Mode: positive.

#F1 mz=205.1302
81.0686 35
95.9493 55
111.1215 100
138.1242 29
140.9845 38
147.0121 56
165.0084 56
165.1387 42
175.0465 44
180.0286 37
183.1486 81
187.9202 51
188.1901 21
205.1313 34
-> Best ion formula, uncertain: C10H18N2NaO+. Another ion of the same compound would help confirm this. Much of the strong signal is not assigned to this ion. It comes off at 4.5 min.

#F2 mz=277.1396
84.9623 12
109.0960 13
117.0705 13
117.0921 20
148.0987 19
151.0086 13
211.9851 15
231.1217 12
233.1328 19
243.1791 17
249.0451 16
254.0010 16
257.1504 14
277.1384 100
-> Best ion formula, uncertain: C14H22NaO4+. Another ion of the same compound would help confirm this. It comes off at 4.6 min.

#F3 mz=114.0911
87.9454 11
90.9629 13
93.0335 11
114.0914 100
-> Ion formula C6H12NO+; adduct and structure open. It comes off at 4.6 min.

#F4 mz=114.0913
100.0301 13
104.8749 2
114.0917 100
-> Ion formula C6H12NO+; adduct and structure open. This scan alone may not settle the call. It comes off at 4.7 min.

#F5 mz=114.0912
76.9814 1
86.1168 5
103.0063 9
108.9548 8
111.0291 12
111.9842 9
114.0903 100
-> Ion formula C6H12NO+; adduct and structure open. It comes off at 4.7 min.

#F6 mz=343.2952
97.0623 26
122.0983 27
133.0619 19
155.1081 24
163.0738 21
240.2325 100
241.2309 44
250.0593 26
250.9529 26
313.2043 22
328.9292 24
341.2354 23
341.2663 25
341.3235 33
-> Best ion formula, uncertain: C19H39N2O3+. Much of the strong signal is not assigned to this ion. It comes off at 4.8 min.

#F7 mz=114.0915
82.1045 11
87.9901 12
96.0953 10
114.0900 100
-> Ion formula C6H12NO+; adduct and structure open. This scan alone may not settle the call. It comes off at 4.8 min.

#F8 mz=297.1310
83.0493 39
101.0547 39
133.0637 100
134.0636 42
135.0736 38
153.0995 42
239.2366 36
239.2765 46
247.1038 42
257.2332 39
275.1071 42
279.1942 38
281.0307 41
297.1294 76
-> No formula scored well. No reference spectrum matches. It comes off at 5.1 min.

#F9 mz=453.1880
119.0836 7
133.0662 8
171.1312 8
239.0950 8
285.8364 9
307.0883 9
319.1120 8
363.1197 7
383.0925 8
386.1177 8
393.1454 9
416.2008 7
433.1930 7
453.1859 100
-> Best ion formula, uncertain: C24H30NaO7+. Another ion of the same compound would help confirm this. It comes off at 5.1 min.

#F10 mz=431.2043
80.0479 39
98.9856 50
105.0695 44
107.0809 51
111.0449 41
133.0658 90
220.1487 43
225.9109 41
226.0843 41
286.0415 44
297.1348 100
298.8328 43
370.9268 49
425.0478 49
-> Best ion formula, uncertain: C24H31O7+. This scan alone may not settle the call. Much of the strong signal is not assigned to this ion. It comes off at 5.1 min.

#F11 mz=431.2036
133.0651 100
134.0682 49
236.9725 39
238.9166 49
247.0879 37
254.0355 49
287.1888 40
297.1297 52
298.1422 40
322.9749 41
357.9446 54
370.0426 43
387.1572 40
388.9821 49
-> Best ion formula, uncertain: C24H31O7+. This scan alone may not settle the call. Much of the strong signal is not assigned to this ion. It comes off at 5.3 min.

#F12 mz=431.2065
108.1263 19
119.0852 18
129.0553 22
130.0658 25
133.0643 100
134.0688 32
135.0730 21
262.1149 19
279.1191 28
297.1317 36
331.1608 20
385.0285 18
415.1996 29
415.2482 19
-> Best ion formula, uncertain: C24H31O7+. This scan alone may not settle the call. Much of the strong signal is not assigned to this ion. It comes off at 5.3 min.

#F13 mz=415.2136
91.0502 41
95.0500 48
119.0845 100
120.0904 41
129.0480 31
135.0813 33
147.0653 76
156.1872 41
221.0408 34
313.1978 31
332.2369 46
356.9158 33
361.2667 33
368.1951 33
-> Best ion formula, uncertain: C24H31O6+. This scan alone may not settle the call. Much of the strong signal is not assigned to this ion. It comes off at 5.5 min.

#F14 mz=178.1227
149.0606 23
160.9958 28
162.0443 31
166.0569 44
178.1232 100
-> Best ion formula, uncertain: C11H16NO+. This scan alone may not settle the call. It comes off at 5.5 min.

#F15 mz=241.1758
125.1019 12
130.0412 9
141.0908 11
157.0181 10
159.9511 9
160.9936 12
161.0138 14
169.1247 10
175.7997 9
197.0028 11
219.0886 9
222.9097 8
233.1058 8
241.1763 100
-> Best ion formula, uncertain: C12H26NaO3+. Another ion of the same compound would help confirm this. It comes off at 5.6 min.

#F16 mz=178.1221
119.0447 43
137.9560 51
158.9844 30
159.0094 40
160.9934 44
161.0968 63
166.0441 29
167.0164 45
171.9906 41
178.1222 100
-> Precursor loses NH3 to 161.0968. Best ion formula, uncertain: C11H16NO+. Much of the strong signal is not assigned to this ion. It comes off at 6.0 min.

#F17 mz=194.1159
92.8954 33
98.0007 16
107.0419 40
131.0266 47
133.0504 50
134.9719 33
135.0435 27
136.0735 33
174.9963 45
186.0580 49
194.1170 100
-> Precursor loses C3H9N to 135.0435. Best ion formula, uncertain: C11H16NO2+. This scan alone may not settle the call. Much of the strong signal is not assigned to this ion. It comes off at 6.1 min.

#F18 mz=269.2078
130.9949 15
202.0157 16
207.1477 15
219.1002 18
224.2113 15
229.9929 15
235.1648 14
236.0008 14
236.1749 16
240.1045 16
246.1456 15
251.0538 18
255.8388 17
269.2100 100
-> Ion formula C14H30NaO3+; adduct and structure open. Another ion of the same compound would help confirm this. Much of the strong signal is not assigned to this ion. It comes off at 6.1 min.

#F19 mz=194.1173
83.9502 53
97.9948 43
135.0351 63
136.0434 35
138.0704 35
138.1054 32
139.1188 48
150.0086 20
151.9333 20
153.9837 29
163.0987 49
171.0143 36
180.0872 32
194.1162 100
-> Best ion formula, uncertain: C11H16NO2+. This scan alone may not settle the call. Much of the strong signal is not assigned to this ion. It comes off at 6.1 min.

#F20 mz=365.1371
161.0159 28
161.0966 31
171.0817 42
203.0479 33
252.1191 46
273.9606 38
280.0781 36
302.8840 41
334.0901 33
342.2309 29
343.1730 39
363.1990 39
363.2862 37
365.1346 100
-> Best ion formula, uncertain: C20H22NaO5+. Another ion of the same compound would help confirm this. Much of the strong signal is not assigned to this ion. It comes off at 6.4 min.

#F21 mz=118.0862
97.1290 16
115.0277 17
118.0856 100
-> Best ion formula, uncertain: C5H12NO2+. This scan alone may not settle the call. It comes off at 6.4 min.

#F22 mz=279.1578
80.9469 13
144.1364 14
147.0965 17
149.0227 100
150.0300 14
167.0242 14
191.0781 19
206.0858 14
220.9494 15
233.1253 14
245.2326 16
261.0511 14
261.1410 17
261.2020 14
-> Ion C16H23O4+, likely [M+H]+ of C16H22O4; structure open. Much of the strong signal is not assigned to this ion. It comes off at 6.4 min.

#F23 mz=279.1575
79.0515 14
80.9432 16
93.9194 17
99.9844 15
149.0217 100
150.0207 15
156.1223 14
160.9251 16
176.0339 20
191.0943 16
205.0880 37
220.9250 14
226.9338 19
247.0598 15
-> Ion C16H23O4+, likely [M+H]+ of C16H22O4; structure open. Much of the strong signal is not assigned to this ion. It comes off at 6.4 min.

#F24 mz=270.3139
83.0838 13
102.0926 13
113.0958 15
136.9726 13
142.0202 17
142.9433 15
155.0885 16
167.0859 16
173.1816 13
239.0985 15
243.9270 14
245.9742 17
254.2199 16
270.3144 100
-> Best ion formula, uncertain: C18H40N+. This scan alone may not settle the call. Much of the strong signal is not assigned to this ion. It comes off at 6.5 min.

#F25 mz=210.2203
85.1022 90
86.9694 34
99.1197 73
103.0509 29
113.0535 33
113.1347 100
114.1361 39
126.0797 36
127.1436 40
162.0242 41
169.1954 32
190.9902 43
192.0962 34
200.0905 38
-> Best ion formula, uncertain: C14H28N+. This scan alone may not settle the call. Much of the strong signal is not assigned to this ion. It comes off at 6.7 min.

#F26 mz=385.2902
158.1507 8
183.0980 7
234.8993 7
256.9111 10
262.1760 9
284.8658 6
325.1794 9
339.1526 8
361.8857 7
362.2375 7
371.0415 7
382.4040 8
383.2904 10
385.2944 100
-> Ion formula C20H42NaO5+; adduct and structure open. Another ion of the same compound would help confirm this. It comes off at 6.8 min.

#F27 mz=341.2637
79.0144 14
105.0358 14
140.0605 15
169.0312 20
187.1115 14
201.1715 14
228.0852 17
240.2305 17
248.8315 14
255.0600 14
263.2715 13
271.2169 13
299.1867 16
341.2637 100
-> Best ion formula, uncertain: C18H38NaO4+. Another ion of the same compound would help confirm this. It comes off at 6.8 min.

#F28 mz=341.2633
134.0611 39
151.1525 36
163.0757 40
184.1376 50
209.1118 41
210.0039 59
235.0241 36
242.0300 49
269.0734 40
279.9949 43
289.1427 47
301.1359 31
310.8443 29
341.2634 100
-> Best ion formula, uncertain: C18H38NaO4+. Another ion of the same compound would help confirm this. Much of the strong signal is not assigned to this ion. It comes off at 6.9 min.

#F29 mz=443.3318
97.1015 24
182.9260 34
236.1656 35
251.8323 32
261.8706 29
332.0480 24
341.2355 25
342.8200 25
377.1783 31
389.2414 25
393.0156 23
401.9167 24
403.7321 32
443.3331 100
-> Ion formula C23H48NaO6+; adduct and structure open. Another ion of the same compound would help confirm this. Much of the strong signal is not assigned to this ion. It comes off at 7.1 min.

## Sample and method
Sample origin: Homo sapiens
Acquired on: maXis
This injection: material: skin swab, pinky finger; extract: ethanol-water (1:1); method: C18 reverse phase, ESI positive, maXis Impact HD
Data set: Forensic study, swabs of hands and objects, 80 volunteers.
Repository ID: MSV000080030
